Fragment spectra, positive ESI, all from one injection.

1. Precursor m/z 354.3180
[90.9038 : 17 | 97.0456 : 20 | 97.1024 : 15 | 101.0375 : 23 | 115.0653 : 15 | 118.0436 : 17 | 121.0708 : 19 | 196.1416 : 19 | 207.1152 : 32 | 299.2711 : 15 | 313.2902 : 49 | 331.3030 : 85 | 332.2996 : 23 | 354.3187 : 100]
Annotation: Small ions: 97.1024 C7H13+. No formula scored well. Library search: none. Eluted at 7.0 min.

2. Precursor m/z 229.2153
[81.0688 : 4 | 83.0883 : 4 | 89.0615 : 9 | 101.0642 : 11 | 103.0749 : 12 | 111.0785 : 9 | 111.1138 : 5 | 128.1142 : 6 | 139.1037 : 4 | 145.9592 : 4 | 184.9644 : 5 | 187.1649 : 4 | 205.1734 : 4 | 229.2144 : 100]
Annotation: Ion formula probably C14H29O2+. Eluted at 7.0 min.

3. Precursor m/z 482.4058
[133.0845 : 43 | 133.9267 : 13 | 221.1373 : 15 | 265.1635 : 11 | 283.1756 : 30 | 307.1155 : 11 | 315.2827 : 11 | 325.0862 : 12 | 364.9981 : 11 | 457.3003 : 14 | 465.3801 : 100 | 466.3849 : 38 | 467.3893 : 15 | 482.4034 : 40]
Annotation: Ion C25H56NO7+, likely [M+NH4]+ of C25H52O7; structure open. Class: Organooxygen compounds. This scan alone may not settle the call. Estimated probability 0.87. Eluted at 7.0 min.
Annotated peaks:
- 265.1635: C12H25O6+
- 283.1756: C12H27O7+
- 465.3801: C25H53O7+
- 482.4034: C25H56NO7+ (precursor)
Chance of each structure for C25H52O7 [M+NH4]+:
- 0.18 CCCCCCCCCCCCCOCCOCCOCCOCCOCCOCCO
- 0.08 CCCCCCCCCCCC(C)OCCOCCOCCOCCOCCOCCO (in silico)
- 0.74 not listed

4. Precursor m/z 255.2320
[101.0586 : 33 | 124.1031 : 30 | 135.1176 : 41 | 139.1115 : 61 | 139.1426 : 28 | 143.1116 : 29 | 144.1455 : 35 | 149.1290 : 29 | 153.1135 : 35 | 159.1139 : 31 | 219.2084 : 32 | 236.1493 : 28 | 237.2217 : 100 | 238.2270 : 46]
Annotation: Mass differences fit H2O to 237.2217. Formula candidates: C16H31O2+ 0.76. Assuming C16H31O2+: assigned ions: 237.2217 C16H29O+, 219.2084 C16H27+, 139.1115 C9H15O+, 135.1176 C10H15+, 101.0586 C5H9O2+. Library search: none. Eluted at 7.2 min.

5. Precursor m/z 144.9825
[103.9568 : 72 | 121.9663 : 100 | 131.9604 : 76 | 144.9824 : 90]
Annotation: Reads as iron adduct ion (FeC3H7NO2+). Estimated probability 0.95. Eluted at 7.2 min.

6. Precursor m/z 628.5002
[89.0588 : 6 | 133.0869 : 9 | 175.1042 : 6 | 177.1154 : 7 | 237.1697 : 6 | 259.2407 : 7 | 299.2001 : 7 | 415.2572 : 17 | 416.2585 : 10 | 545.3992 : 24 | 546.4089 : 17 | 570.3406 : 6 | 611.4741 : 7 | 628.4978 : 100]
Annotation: Ion formula probably C32H70NO10+. This scan alone may not settle the call. Eluted at 7.2 min.

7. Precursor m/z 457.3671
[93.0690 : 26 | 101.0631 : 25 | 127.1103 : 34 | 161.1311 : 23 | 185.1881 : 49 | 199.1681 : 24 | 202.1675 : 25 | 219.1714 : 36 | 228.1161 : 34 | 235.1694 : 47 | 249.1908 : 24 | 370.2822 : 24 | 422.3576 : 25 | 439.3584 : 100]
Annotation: Ion formula C30H49O3+; adduct and structure open. Eluted at 7.3 min.

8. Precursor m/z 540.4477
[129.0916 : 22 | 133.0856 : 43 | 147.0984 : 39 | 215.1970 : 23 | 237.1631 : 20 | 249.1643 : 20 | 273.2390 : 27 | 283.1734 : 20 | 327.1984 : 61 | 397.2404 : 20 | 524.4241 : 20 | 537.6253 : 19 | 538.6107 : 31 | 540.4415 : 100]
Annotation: Ion formula probably C28H62NO8+. This scan alone may not settle the call. Eluted at 7.3 min.

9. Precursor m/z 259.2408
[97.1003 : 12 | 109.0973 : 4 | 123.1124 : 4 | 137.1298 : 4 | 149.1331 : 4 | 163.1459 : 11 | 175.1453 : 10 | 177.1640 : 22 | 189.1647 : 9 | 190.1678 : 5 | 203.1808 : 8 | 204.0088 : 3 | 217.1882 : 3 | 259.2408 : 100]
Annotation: Ion formula C19H31+; adduct and structure open. This scan alone may not settle the call. Estimated probability 0.98. Eluted at 7.3 min.
Annotated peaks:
- 97.1003: C7H13+
- 149.1331: C11H17+
- 177.1640: C13H21+
- 189.1647: C14H21+
- 203.1808: C15H23+
- 259.2408: C19H31+ (precursor)
Chance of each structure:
- 0.08 5alpha-Androstan-3beta-ol, CC12CCCC1C1CCC3CC(O)CCC3(C)C1CC2 as [M+H-H2O]+
- 0.05 CCCC=CC=C(C)C=CC1=C(C)CCCC1(C)C as [M+H]+
- 0.87 not listed

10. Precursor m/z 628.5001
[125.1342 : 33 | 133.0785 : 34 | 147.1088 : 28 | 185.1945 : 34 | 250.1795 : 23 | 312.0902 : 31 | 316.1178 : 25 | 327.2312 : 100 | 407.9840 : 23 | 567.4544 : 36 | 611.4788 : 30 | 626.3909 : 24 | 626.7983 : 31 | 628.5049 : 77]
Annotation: Ion formula probably C32H70NO10+. This scan alone may not settle the call. Eluted at 7.3 min.

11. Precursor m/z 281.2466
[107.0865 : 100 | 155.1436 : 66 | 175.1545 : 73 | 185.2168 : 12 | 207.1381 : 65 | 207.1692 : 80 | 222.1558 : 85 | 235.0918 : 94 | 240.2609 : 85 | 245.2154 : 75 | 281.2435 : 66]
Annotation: Ion formula probably C18H33O2+. Some main peaks are unassigned, so the spectrum may be mixed. Eluted at 7.4 min.

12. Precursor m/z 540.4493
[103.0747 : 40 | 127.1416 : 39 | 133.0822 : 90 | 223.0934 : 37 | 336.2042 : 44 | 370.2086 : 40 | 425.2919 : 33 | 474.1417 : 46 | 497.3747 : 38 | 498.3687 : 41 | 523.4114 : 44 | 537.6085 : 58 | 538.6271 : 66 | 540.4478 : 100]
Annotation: Ion formula probably C28H62NO8+. This scan alone may not settle the call. Some main peaks are unassigned, so the spectrum may be mixed. Eluted at 7.4 min.

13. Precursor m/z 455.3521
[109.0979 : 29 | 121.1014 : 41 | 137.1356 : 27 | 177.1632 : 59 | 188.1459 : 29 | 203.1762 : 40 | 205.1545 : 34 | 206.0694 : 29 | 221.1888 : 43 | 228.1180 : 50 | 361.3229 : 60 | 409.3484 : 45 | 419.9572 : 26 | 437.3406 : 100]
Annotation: Mass differences fit H2O to 437.3406, CH2O2 to 409.3484. No formula scored well. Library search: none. Eluted at 7.5 min.

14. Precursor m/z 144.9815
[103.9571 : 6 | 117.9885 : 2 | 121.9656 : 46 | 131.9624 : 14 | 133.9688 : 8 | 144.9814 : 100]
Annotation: Ion formula probably C5H2N2NaS+. This scan alone may not settle the call. Eluted at 7.5 min.

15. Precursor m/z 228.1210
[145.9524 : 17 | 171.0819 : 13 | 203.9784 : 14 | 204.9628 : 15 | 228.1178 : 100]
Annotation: Ion formula C9H19NNaO4+; adduct and structure open. Another ion of the same compound would help confirm this. Eluted at 7.6 min.

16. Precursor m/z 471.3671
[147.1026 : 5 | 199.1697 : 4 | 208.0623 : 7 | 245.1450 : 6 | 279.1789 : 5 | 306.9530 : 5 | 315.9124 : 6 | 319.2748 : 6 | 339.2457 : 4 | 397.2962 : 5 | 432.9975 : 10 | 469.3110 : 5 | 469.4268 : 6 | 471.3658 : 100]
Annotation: Ion formula probably C25H52NaO6+. Another ion of the same compound would help confirm this. Eluted at 7.6 min.

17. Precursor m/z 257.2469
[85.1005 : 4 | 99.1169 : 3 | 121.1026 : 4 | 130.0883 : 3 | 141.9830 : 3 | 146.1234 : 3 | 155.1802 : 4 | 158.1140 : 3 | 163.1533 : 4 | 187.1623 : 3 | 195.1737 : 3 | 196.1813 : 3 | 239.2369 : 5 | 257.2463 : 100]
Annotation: Ion formula probably C16H33O2+. Estimated probability 0.87. Eluted at 7.7 min.
Annotated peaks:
- 85.1005: C6H13+
- 99.1169: C7H15+
- 121.1026: C9H13+
- 155.1802: C11H23+
- 195.1737: C13H23O+
- 239.2369: C16H31O+
- 257.2463: C16H33O2+ (precursor)
Chance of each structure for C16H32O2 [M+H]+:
- 0.21 Methyl pentadecanoate, CCCCCCCCCCCCCCC(=O)OC
- 0.10 Tetradecyl acetate, CCCCCCCCCCCCCCOC(C)=O
- 0.09 methyl (2r,4r,6r,8r)-2,4,6,8-tetramethylundecanoate, CCCC(C)CC(C)CC(C)CC(C)C(=O)OC
- 0.60 not listed

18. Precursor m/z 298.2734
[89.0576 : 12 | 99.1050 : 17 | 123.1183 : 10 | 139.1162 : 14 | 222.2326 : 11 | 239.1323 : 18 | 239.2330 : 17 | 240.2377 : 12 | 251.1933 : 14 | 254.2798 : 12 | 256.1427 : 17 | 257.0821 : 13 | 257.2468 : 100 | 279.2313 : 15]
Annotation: Ion formula probably C18H36NO2+. Eluted at 7.7 min.

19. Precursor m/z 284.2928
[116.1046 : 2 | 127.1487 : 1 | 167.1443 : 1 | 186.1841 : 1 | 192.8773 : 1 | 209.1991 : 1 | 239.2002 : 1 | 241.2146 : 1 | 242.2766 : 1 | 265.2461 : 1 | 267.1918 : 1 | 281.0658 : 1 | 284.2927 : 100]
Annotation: Ion formula probably C18H38NO+. This scan alone may not settle the call. Eluted at 7.7 min.

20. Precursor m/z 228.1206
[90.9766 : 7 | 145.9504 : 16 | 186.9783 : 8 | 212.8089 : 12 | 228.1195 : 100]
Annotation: Ion formula C9H19NNaO4+; adduct and structure open. Another ion of the same compound would help confirm this. Eluted at 7.7 min.

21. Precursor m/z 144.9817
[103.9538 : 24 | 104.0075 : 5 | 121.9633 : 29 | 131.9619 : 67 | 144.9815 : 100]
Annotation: Reads as iron adduct ion (FeC3H7NO2+). Estimated probability 0.95. Eluted at 7.9 min.

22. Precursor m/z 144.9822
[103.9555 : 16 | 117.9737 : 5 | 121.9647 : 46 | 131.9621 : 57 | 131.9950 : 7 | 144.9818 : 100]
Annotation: Reads as iron adduct ion (FeC3H7NO2+). Estimated probability 0.95. Eluted at 7.9 min.

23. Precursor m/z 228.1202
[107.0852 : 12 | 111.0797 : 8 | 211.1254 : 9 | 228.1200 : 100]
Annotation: [M+Na]+ of C9H19NO4; best candidate, uncertain: Dexpanthenol, CC(C)(CO)C(O)C(=O)NCCCO. Another ion of the same compound would help confirm this. Estimated probability 0.57. Eluted at 7.9 min.
Annotated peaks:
- 107.0852: C8H11+
- 228.1200: C9H19NNaO4+ (precursor)

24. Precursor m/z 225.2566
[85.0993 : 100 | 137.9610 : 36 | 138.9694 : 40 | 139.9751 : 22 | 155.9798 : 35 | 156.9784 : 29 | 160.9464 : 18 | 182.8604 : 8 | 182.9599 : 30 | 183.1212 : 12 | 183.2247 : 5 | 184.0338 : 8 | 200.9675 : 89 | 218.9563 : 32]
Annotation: Ion formula C16H33+; adduct and structure open. This scan alone may not settle the call. Some main peaks are unassigned, so the spectrum may be mixed. Eluted at 8.0 min.

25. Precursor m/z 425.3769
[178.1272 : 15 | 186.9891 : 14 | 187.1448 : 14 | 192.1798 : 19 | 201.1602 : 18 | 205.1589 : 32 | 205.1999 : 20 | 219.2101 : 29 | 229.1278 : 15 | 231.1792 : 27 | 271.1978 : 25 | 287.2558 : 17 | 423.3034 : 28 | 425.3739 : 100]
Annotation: Ion formula C30H49O+; adduct and structure open. This scan alone may not settle the call. Some main peaks are unassigned, so the spectrum may be mixed. Eluted at 8.1 min.

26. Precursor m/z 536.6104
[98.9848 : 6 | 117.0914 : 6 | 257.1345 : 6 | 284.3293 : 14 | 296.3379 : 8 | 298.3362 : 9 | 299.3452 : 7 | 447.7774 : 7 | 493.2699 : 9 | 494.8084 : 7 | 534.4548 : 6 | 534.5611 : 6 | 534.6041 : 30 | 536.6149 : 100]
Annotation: Ion formula probably C37H78N+. This scan alone may not settle the call. Eluted at 8.2 min.

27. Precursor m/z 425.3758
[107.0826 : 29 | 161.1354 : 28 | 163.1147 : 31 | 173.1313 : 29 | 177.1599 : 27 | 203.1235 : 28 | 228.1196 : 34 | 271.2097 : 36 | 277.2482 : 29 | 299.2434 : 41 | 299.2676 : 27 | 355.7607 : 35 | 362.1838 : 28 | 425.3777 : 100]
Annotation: Ion formula probably C30H49O+. This scan alone may not settle the call. Some main peaks are unassigned, so the spectrum may be mixed. Eluted at 8.2 min.

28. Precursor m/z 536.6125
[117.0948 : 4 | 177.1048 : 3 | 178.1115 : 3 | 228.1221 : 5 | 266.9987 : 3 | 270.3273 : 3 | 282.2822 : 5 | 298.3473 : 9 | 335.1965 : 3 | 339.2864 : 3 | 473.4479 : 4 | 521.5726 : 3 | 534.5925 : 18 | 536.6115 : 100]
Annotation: Ion formula probably C37H78N+. Eluted at 8.3 min.

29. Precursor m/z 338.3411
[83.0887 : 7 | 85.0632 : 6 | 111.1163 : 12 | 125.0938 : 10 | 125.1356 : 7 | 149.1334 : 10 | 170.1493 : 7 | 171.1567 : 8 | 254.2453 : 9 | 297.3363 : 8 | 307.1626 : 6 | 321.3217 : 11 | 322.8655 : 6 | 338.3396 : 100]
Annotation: Ion formula probably C22H44NO+. Eluted at 8.4 min.

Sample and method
Acquired on: maXis
Preparation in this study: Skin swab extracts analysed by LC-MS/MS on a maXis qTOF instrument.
Run type: pooled QC
Study: skin swabs
Accession: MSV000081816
